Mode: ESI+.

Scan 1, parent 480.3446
59.0497:6[C3H7O+] 86.0966:21[C5H12N+] 95.0857:10[C7H11+] 104.1071:100[C5H14NO+] 125.0000:6[C2H6O4P+] 126.0223:45 184.0737:11[C5H15NO4P+] 254.9122:7 313.2737:10[C19H37O3+ (loss of C5H14NO3P)] 319.2429:9 337.2533:22 462.2662:23 463.2755:9 480.3441:9[precursor]
Call: Likely formula C24H50NO6P ([M+H]+, ion C24H51NO6P+). A better scan would help confirm this. (p = 0.91). Elutes at 370 s.

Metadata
Sample origin: Mus musculus
Instrument: Q Exactive
Run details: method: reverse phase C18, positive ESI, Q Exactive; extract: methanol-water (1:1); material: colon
Title: ABX 3D Mouse Plates 1-16
